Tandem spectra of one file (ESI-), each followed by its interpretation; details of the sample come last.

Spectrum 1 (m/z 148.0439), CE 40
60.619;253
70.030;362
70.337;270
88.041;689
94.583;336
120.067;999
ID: Ion formula C5H10NO2S-; adduct and structure open. Some main peaks are unassigned, so the spectrum may be mixed. Elutes at 18.4 min.

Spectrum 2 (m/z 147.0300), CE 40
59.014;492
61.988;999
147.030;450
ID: Ion formula C5H7O5-; adduct and structure open. This scan alone may not settle the call. Elutes at 18.4 min.

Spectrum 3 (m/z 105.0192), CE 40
51.111;116
55.477;126
59.014;999 [C2H3O2-]
63.810;119
94.806;151
102.883;130
105.019;401 [C3H5O4- precursor]
ID: Ion formula C3H5O4-; adduct and structure open. This scan alone may not settle the call. Elutes at 18.4 min.

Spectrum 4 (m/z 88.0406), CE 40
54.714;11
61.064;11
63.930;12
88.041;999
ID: Ion formula C3H6NO2-; adduct and structure open. Possibly formed in the source. Elutes at 18.5 min.

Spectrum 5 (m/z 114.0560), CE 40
66.035;18 [C4H4N-]
86.025;10 [C3H4NO2-]
114.056;999 [C5H8NO2- precursor]
ID: Proline, O=C(O)C1CCCN1 or a close isomer (C5H9NO2, [M-H]-). Class: Carboxylic acids and derivatives. Elutes at 18.5 min.
Structure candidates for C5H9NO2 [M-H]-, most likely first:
Proline, O=C(O)C1CCCN1, p=48%
other, p=52%

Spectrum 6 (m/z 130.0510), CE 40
58.030;187 [C2H4NO-]
72.000;145
82.932;160
86.061;238 [C4H8NO-]
88.041;999 [C3H6NO2-]
130.051;588 [C5H8NO3- precursor]
ID: Tentatively N-acetylalanine, CC(=O)NC(C)C(=O)O or a related isomer (C5H9NO3, [M-H]-). The spectrum may be mixed. Elutes at 18.5 min.
Structure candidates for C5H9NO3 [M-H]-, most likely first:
N-acetylalanine, CC(=O)NC(C)C(=O)O, p=41%
2-(1-hydroxyethenylamino)propanoic acid, C=C(O)NC(C)C(=O)O, p=23%
N-Acetyl-beta-alanine, CC(=O)NCCC(=O)O, p=16%
other, p=20%

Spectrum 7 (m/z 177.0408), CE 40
59.014;999 [C2H3O2-]
74.025;84
76.935;69
78.959;332
94.925;89
106.871;74
152.146;122
156.943;408
ID: Best ion formula, uncertain: C6H9O6-. The spectrum may be mixed. Elutes at 18.5 min.

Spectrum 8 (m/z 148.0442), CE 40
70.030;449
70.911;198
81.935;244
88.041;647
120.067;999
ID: Ion formula C5H10NO2S-; adduct and structure open. Some main peaks are unassigned, so the spectrum may be mixed. The spectrum may be mixed. Elutes at 18.6 min.

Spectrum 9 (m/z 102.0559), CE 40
59.014;190 [C2H3O2-]
93.918;122
102.056;999 [C4H8NO2- precursor]
ID: Ion C4H8NO2-, likely [M-H]- of C4H9NO2; structure open. This scan alone may not settle the call. Elutes at 18.6 min.
Structure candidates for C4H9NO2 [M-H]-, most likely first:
gamma-Aminobutyric acid, NCCCC(=O)O, p=21%
3-amino-3-hydroxybutan-2-one, CC(=O)C(C)(N)O, p=3%
other, p=76%

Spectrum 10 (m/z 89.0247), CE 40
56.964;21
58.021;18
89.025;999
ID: Ion formula C3H5O3-; adduct and structure open. This scan alone may not settle the call. Elutes at 18.6 min.

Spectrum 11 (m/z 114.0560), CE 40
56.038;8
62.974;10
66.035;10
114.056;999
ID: Ion C5H8NO2-, likely [M-H]- of C5H9NO2; structure open. Elutes at 18.7 min.

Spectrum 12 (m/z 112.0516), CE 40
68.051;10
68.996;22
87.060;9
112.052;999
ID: Ion C4H6N3O-, likely [M-H]- of C4H7N3O; structure open. Elutes at 18.7 min.

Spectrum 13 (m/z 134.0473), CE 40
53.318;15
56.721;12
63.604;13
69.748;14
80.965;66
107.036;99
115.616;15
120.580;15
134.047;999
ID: Ion formula C5H4N5-; adduct and structure open. This scan alone may not settle the call. Elutes at 18.7 min.

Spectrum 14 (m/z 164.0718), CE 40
72.009;136 [C2H2NO2-]
80.965;33
121.030;999 [C7H5O2-]
147.045;547 [C9H7O2-]
164.072;203 [C9H10NO2- precursor]
ID: [M-H]- of C9H11NO2; best candidate, uncertain: Phenylalanine, NC(Cc1ccccc1)C(=O)O. Elutes at 18.7 min.
Structure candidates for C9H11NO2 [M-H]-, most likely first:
Phenylalanine, NC(Cc1ccccc1)C(=O)O, p=54%
other, p=46%

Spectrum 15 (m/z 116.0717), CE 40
59.014;999 [C2H3O2-]
72.009;38
74.025;45 [C2H4NO2-]
ID: Ion formula C5H10NO2-; adduct and structure open. Elutes at 18.8 min.

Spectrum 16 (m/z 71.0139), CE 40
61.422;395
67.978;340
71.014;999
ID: Ion formula C3H3O2-; adduct and structure open. Possibly formed in the source. Elutes at 18.8 min.

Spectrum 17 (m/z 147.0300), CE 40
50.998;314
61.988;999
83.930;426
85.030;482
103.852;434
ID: Best ion formula, uncertain: C5H7O5-. Some main peaks are unassigned, so the spectrum may be mixed. Elutes at 18.8 min.

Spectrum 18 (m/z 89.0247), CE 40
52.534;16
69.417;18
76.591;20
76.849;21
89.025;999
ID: Ion formula C3H5O3-; adduct and structure open. This scan alone may not settle the call. Elutes at 18.8 min.

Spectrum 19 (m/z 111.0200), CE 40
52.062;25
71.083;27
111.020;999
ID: Ion formula C4H3N2O2-; adduct and structure open. This scan alone may not settle the call. Elutes at 18.8 min.

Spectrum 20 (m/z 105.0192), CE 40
50.995;203
59.014;999 [C2H3O2-]
77.799;247
105.019;869 [C3H5O4- precursor]
ID: Ion formula C3H5O4-; adduct and structure open. This scan alone may not settle the call. Elutes at 18.8 min.

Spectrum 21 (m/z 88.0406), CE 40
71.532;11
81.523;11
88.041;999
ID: Ion formula C3H6NO2-; adduct and structure open. Possibly formed in the source. Elutes at 18.9 min.

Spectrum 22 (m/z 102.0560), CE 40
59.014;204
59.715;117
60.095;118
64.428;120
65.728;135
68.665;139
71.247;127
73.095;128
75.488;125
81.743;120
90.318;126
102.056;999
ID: Ion formula C4H8NO2-; adduct and structure open. Possibly formed in the source. Some main peaks are unassigned, so the spectrum may be mixed. The spectrum may be mixed. Elutes at 18.9 min.

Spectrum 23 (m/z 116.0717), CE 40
59.014;999 [C2H3O2-]
72.009;41 [C2H2NO2-]
74.025;44 [C2H4NO2-]
ID: Ion formula C5H10NO2-; adduct and structure open. Elutes at 19.0 min.

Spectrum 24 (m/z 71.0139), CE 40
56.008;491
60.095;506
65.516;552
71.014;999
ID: Best ion formula, uncertain: C3H3O2-. Another ion of the same compound would help confirm this. Some main peaks are unassigned, so the spectrum may be mixed. Elutes at 19.0 min.

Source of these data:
Sample origin: Homo sapiens
Mass spectrometer: Thermo Q Exactive Plus Orbitrap
Material: tumor-infiltrating myeloid cells
Clinical group: glioblastoma
Sample: chromatography: HILIC; Water''s Xbridge amide (100 x 3mm, 3.5 um); treatment: Tumor
Data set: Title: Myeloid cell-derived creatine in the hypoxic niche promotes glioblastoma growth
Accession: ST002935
